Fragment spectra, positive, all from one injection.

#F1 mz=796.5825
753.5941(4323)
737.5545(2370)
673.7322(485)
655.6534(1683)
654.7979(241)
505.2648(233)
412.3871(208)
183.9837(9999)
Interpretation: Tentative composition C45H83NO8P+. This scan alone may not settle the call. Much of the strong signal is not assigned to this ion. RT = 55.2 min

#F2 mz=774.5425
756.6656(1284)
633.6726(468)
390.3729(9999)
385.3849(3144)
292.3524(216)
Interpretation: Composition C45H77NO7P+; not identified further. Class: Glycerophospholipids. This scan alone may not settle the call. RT = 55.2 min.
Assigned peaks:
390.3729 C26H48NO+

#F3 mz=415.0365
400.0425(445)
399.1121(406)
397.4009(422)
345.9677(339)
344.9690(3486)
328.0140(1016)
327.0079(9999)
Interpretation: Reads as inorganic or metal-containing ion. This scan alone may not settle the call. RT = 55.2 min

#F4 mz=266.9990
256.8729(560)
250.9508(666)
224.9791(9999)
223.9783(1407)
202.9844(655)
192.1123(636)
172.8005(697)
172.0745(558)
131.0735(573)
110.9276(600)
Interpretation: Reads as inorganic or metal-containing ion. RT = 55.3 min

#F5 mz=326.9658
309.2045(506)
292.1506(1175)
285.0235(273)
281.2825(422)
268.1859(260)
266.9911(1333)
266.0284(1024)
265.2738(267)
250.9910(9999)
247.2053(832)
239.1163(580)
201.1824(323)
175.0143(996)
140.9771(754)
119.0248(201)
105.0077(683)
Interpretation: Reads as inorganic or metal-containing ion. This scan alone may not settle the call. RT = 55.3 min

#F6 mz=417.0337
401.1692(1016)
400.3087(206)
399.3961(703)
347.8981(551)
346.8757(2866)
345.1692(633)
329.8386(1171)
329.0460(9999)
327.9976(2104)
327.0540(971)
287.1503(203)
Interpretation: Reads as inorganic or metal-containing ion. This scan alone may not settle the call. RT = 55.3 min

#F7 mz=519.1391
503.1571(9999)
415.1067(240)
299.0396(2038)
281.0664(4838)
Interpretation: Reads as siloxane background ion. This scan alone may not settle the call. RT = 55.3 min

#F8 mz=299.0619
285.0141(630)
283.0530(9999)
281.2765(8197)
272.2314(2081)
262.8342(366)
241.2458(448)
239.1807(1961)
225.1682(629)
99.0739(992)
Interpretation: Tentative composition C12H16N2O3PS+. This scan alone may not settle the call. Much of the strong signal is not assigned to this ion. RT = 55.4 min

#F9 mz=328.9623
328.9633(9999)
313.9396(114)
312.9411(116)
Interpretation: Reads as inorganic or metal-containing ion. This scan alone may not settle the call. RT = 55.4 min

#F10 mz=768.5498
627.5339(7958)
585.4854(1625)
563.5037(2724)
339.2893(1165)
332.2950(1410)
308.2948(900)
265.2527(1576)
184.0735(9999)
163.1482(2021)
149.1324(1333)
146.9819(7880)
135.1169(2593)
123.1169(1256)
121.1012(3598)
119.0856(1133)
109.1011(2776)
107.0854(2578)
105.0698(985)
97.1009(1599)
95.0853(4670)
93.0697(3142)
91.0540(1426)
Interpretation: Tentative composition C43H79NO8P+. Class: Glycerophospholipids. RT = 55.4 min.
Assigned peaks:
91.0540 C7H7+
93.0697 C7H9+
95.0853 C7H11+
97.1009 C7H13+
105.0698 C8H9+
107.0854 C8H11+
109.1011 C8H13+
119.0856 C9H11+
121.1012 C9H13+
123.1169 C9H15+
135.1169 C10H15+
149.1324 C11H17+
163.1482 C12H19+
184.0735 C5H15NO4P+
265.2527 C18H33O+
308.2948 C20H38NO+
332.2950 C22H38NO+
339.2893 C21H39O3+
563.5037 C36H67O4+
585.4854 C38H65O4+
627.5339 C41H71O4+

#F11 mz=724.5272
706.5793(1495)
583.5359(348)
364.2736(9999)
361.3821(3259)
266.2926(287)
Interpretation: Composition C41H75NO7P+; not identified further. Class: Glycerophospholipids. This scan alone may not settle the call. RT = 55.5 min.
Assigned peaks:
361.3821 C26H49+

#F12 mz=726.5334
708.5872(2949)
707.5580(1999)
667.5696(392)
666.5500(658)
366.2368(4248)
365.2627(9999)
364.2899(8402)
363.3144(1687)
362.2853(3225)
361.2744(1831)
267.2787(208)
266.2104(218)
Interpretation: Tentative composition C41H75NO7P+. What was isolated is the M+2 isotope of that ion. RT = 55.6 min

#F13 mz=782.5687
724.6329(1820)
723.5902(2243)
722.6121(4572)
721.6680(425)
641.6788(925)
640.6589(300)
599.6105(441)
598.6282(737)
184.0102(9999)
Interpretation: Tentative composition C44H81NO8P+. RT = 55.7 min

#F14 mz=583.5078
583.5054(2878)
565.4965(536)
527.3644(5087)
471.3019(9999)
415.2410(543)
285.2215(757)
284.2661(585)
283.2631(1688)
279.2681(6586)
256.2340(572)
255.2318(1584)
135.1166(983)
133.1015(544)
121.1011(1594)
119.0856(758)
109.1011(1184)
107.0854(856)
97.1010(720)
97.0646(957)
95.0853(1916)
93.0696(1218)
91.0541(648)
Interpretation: By mass alone: 135.1166 C10H15+, 133.1015 C10H13+, 121.1011 C9H13+, 119.0856 C9H11+, 109.1011 C8H13+, 107.0854 C8H11+, 97.1010 C7H13+, 95.0853 C7H11+, 93.0696 C7H9+, 91.0541 C7H7+. RT = 55.7 min

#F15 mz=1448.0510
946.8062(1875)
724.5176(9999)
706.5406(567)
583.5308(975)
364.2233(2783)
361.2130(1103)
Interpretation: Composition C82H149N2O14P2+; not identified further. Another ion of the same compound would help confirm this. Much of the strong signal is not assigned to this ion. RT = 55.8 min

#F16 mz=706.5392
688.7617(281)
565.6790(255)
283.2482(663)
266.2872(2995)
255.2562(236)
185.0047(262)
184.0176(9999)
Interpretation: Tentative composition C38H77NO8P+. This scan alone may not settle the call. RT = 55.9 min

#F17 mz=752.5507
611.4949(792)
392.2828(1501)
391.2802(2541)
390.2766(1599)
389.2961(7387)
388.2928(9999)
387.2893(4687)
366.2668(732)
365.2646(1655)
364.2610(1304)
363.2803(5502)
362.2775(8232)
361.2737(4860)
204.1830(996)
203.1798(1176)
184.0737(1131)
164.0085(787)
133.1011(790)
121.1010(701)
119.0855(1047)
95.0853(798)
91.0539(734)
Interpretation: By mass alone: 133.1011 C10H13+, 121.1010 C9H13+, 119.0855 C9H11+, 95.0853 C7H11+, 91.0539 C7H7+. RT = 55.9 min

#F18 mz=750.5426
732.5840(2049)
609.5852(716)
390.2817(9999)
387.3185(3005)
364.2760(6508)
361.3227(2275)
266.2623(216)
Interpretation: Composition C43H77NO7P+; not identified further. This scan alone may not settle the call. RT = 56.0 min

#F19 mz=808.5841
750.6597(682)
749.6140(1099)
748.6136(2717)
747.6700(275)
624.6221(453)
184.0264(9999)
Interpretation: Tentative composition C46H83NO8P+. Much of the strong signal is not assigned to this ion. RT = 56.0 min

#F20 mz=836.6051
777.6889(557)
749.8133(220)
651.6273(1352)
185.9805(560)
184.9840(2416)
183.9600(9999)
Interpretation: Tentative composition C48H85NO8P+. What was isolated is the M+2 isotope of that ion. RT = 56.1 min

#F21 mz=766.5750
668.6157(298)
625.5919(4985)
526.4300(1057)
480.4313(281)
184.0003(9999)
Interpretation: Tentative composition C44H81NO7P+. RT = 56.2 min.
Assigned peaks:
184.0003 C3H7NO6P+
625.5919 C43H77O2+

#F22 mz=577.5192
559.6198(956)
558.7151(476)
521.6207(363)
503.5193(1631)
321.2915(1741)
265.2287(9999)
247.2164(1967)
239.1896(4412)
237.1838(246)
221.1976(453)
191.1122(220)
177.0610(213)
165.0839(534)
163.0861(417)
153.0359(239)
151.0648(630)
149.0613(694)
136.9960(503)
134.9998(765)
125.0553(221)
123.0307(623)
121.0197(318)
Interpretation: Tentative composition C37H69O4+. This scan alone may not settle the call. Much of the strong signal is not assigned to this ion. RT = 56.4 min

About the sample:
Species: Homo sapiens
Acquired on: LTQ Orbitrap Velos
Sample: material: primary lung fibroblasts; treatment: mock infection (no virus); time: 12 h; method: lipidomics LC-MS/MS, positive mode, HSS T3, LTQ Orbitrap Velos
Project: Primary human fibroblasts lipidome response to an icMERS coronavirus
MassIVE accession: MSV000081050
